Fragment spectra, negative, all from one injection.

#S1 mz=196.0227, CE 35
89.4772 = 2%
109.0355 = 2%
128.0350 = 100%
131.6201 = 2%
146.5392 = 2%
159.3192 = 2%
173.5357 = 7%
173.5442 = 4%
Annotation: The ion is C6H7NNaO5-. This ion alone may not settle the call. Confidence 0.92. Retention time: 2.3 min.
Peaks:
- m/z 128.0350 C5H6NO3-

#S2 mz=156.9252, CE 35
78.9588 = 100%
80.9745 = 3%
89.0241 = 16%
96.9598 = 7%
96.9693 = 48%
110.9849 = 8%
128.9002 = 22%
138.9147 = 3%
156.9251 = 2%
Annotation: Reads as inorganic or metal-containing ion. Confidence 0.80. Retention time: 1.3 min.

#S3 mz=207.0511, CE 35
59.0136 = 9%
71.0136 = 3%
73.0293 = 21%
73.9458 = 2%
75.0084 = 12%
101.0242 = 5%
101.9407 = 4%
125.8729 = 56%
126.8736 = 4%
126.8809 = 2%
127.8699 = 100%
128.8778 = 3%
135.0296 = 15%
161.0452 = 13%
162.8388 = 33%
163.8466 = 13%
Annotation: The ion is C7H11O7-. Some main peaks are unassigned, so the spectrum may be mixed. Retention time: 1.9 min.

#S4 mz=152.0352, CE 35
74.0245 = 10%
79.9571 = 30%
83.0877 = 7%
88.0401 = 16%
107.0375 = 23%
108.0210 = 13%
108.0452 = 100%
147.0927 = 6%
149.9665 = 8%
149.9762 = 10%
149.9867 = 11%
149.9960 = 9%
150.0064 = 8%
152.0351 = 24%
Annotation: Mass differences fit CO2 to 108.0452. Ranked ion formulas (unconfirmed): C7H6NO3-, score 0.90. If right, neutral C7H7NO3, [M-H]-. Retention time: 1.1 min.

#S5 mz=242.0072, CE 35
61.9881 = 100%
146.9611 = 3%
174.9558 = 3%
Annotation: Ranked ion formulas (unconfirmed): C5H9NO8P-, score 0.84. Retention time: 2.2 min.

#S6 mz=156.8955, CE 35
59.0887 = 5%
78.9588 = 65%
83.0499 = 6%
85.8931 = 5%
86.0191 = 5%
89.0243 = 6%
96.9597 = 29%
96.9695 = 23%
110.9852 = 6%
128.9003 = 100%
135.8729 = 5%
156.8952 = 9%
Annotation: Reads as inorganic or metal-containing ion. Confidence 0.80. Retention time: 1.8 min.

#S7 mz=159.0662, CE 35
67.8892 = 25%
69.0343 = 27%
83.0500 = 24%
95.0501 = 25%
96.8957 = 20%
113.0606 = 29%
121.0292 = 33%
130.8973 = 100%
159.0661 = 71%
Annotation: Ion formula probably C7H11O4-. Retention time: 1.7 min.

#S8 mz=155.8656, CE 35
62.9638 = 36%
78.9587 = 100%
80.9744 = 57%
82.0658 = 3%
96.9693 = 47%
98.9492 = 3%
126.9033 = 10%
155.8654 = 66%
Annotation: Reads as inorganic or metal-containing ion. Confidence 0.80. Retention time: 1.4 min.

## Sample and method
Sample origin: Homo sapiens
Instrument: Thermo Fusion Tribrid Orbitrap
Treatment: before FMT-AID
Material: colon biopsy
Clinical group: ulcerative colitis
Run details: chromatography: Reversed phase; ACQUITY UPLC CSH C18 (100 x 1 mm, 1.7 um); factor: Pre-FMT; sample source: Biopsy
Title: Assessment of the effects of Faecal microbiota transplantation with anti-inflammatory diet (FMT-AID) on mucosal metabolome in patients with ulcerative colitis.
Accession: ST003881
